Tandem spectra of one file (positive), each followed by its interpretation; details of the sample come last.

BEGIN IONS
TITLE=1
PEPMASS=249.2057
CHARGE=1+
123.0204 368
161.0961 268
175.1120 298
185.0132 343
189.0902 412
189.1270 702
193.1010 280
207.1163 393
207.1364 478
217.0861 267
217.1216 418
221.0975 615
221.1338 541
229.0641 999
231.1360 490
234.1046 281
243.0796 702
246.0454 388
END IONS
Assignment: Ion formula probably C13H29O4+. This spectrum alone may not be enough to confirm it. RT = 7.3 min

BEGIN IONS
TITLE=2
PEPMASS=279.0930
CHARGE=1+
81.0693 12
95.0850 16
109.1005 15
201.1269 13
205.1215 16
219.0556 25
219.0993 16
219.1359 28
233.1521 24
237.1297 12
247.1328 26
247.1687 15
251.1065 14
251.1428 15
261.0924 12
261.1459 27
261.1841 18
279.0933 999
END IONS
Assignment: Ion formula probably C18H16OP+. This spectrum alone may not be enough to confirm it. RT = 7.4 min

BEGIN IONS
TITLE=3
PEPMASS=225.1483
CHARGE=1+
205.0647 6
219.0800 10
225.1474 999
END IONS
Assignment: Composition C13H21O3+; not identified further. A better scan would help confirm this. RT = 7.4 min

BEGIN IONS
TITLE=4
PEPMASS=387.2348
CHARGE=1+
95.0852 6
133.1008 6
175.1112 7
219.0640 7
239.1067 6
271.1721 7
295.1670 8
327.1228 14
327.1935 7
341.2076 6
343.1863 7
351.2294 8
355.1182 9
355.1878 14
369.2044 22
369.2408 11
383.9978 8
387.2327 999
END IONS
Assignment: Ion formula probably C18H36NaO7+. This ion alone may not settle the call. RT = 7.3 min

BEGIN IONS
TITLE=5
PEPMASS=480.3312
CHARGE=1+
105.0683 117
133.0997 173 C10H13+
135.0806 158 C9H11O+
144.0436 999
149.0953 206 C10H13O+
155.0688 154 C8H11O3+
163.1093 154
179.1060 156 C11H15O2+
180.1001 219 C10H14NO2+
229.1214 118 C15H17O2+
279.0773 162
305.1822 169
313.1949 121
318.1350 256
384.2171 112
448.1619 238
462.2145 297
462.2759 202
END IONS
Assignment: Ion formula probably C27H46NO6+. Confidence 0.82. RT = 7.5 min

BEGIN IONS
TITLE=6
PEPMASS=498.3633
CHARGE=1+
59.0486 346 C3H7O+
89.0591 216 C4H9O2+
97.0639 156 C6H9O+
115.0747 999 C6H11O2+
117.0538 440 C5H9O3+
117.0902 432 C6H13O2+
133.0850 194 C6H13O3+
139.1109 365 C9H15O+
171.1369 143 C10H19O2+
183.1373 299 C11H19O2+
197.1517 111 C12H21O2+
230.1532 266 C15H20NO+
248.1635 328 C15H22NO2+
248.2754 86
368.1138 118
418.2832 342
479.9936 216
480.2804 279
END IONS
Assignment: Composition C24H52NO9+; not identified further. Likely class: Organooxygen compounds. A better scan would help confirm this. Confidence 0.93. RT = 7.4 min

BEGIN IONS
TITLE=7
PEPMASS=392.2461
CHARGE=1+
53.9923 98
69.0694 758 C5H9+
102.9304 98
111.1163 999 C8H15+
119.0155 775 C4H7O2S+
129.0198 94
129.1270 166 C8H17O+
143.8493 108
156.1441 94
230.1381 217 C11H20NO4+
247.1363 456
383.9985 220
384.4578 112
392.2516 568
END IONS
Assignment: Ion formula probably C19H38NO5S+. Confidence 0.65. RT = 7.4 min

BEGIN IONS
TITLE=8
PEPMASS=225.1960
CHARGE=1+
100.1116 122 C6H14N+ (piece *NC1CCCCC1)
143.1175 22 C7H15N2O+ (piece *NC(=O)NC1CCCCC1)
225.1956 999 precursor
END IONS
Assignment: [M+H]+ of C13H24N2O: Dicyclohexylurea, O=C(NC1CCCCC1)NC1CCCCC1. Confidence 0.94. RT = 7.5 min.
Possible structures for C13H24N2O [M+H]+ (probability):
- Dicyclohexylurea, O=C(NC1CCCCC1)NC1CCCCC1 0.94
- other 0.06

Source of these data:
Source given for the study: environmental samples
MS platform: LTQ Orbitrap Elite
Material: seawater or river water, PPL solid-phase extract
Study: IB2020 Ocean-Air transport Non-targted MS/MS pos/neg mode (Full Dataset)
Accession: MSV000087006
